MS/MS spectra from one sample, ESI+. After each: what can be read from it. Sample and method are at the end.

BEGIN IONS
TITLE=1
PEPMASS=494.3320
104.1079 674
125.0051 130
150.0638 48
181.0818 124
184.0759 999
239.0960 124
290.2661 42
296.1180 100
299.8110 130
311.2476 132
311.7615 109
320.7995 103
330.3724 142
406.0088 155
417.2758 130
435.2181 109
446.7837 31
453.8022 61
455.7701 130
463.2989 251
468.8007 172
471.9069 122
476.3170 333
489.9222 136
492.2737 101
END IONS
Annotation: Probably LPC 16:1, C24H48NO7P, as [M+H]+. RT 5.6 min.
Peak assignments: 104.1079 C5H14NO+; 417.2758 C22H42O5P+ loss of C2H7NO2; 476.3170 C24H47NO6P+ loss of H2O

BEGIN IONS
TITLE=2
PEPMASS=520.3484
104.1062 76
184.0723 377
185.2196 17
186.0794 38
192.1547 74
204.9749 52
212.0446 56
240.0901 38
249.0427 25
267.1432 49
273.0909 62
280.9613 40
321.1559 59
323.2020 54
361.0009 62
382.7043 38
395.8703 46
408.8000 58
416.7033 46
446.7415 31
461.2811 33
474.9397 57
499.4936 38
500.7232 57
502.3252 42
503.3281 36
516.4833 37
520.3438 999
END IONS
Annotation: The ion is C26H51NO7P+. This scan alone may not settle the call. RT 5.8 min.

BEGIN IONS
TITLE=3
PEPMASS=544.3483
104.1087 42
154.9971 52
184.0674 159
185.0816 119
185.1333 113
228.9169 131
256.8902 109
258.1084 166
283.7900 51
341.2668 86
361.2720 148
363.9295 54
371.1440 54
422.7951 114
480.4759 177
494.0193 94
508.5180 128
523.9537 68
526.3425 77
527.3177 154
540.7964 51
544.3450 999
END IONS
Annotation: Tentative composition C28H51NO7P+. This scan alone may not settle the call. RT 5.8 min.

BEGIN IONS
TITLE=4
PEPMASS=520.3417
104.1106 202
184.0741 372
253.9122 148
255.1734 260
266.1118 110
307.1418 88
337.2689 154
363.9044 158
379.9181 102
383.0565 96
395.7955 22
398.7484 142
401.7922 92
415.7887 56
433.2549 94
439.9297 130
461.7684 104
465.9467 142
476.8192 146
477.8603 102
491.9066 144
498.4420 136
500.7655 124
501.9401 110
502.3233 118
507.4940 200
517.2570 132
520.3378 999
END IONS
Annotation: Tentatively the lipid LPC 18:2 (C26H50NO7P, [M+H]+). Some main peaks are unassigned, so the spectrum may be mixed. RT 5.8 min.

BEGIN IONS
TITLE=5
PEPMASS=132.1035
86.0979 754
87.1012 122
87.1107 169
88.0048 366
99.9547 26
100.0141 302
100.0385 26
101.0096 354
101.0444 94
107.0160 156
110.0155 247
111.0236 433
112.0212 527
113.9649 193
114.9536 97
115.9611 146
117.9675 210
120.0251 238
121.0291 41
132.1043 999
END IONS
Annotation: Losses from the precursor: CH2O2 to 86.0979. Low-mass fragments fit 86.0979 C5H12N+. Commonly read as 86.0979 (leucine or isoleucine immonium), though other structures fit. Formula: undetermined. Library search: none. RT 5.8 min.

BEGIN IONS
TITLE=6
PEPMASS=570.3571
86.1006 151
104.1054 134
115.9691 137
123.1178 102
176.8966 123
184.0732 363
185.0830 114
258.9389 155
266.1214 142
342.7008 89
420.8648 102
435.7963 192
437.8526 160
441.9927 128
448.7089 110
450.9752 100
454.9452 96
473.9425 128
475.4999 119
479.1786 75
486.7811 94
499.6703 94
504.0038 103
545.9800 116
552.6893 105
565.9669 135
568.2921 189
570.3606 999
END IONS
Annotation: Tentative composition C30H53NO7P+. Some main peaks are unassigned, so the spectrum may be mixed. RT 5.9 min.

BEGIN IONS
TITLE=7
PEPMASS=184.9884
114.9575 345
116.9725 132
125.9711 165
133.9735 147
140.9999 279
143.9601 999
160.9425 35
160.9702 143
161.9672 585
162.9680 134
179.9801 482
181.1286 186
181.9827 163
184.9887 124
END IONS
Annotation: Likely inorganic or metal-containing ion. This scan alone may not settle the call. RT 5.9 min.

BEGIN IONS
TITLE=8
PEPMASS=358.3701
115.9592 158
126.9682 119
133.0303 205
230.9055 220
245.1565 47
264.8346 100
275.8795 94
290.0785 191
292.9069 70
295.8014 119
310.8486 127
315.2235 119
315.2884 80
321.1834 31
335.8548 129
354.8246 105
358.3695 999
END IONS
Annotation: Tentative composition C22H48NO2+. This scan alone may not settle the call. Some main peaks are unassigned, so the spectrum may be mixed. RT 6.0 min.

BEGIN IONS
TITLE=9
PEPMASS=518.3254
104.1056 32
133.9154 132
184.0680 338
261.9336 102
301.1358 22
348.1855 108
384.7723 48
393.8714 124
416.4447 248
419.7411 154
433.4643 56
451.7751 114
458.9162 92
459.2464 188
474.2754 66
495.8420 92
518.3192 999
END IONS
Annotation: Tentative composition C24H50NNaO7P+. This scan alone may not settle the call. Some main peaks are unassigned, so the spectrum may be mixed. RT 6.0 min.

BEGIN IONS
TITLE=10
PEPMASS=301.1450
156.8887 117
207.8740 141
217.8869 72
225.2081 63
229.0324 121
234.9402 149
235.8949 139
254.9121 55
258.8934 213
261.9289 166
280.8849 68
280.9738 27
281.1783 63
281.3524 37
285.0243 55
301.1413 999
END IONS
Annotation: Tentative composition C16H22NaO4+. Another ion of the same compound would help confirm this. RT 6.1 min.

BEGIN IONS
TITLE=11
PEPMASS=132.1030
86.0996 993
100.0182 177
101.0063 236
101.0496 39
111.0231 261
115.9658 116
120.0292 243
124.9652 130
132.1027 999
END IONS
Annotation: The ion is C6H14NO2+. This scan alone may not settle the call. RT 6.2 min.

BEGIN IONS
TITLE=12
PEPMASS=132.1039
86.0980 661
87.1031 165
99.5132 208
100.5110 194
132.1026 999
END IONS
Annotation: C6H14NO2+; most likely C6H13NO2 as [M+H]+. No structure assigned. This scan alone may not settle the call. RT 6.7 min.
Peak assignments: 86.0980 C5H12N+ loss of CH2O2; 132.1026 precursor
Structure candidates for C6H13NO2 [M+H]+, most likely first: Leucine, CC(C)CC(N)C(=O)O, p=13%; other, p=87%

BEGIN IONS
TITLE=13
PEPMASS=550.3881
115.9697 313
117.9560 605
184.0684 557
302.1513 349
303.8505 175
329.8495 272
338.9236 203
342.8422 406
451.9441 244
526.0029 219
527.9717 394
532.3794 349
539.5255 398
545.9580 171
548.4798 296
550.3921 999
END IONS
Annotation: The ion is C28H57NO7P+. This scan alone may not settle the call. Some main peaks are unassigned, so the spectrum may be mixed. RT 6.9 min.

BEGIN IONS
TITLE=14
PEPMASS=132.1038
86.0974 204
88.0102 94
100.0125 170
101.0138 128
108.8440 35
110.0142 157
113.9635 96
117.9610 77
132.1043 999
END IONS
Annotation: Losses from the precursor: CH2O2 to 86.0974. Low-mass fragments fit 86.0974 C5H12N+. Commonly read as 86.0974 (leucine or isoleucine immonium), though other structures fit. Formula: undetermined. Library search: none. RT 7.0 min.

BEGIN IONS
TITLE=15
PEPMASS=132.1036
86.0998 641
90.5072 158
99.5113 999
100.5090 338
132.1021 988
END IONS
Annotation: The ion is C6H14NO2+. This scan alone may not settle the call. RT 7.2 min.

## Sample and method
Sample origin: Homo sapiens
MS platform: maXis
Preparation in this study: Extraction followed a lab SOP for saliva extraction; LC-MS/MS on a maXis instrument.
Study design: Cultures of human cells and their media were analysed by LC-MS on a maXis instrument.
Method: maXis
Material: cell culture
Data set: Human cell cultures
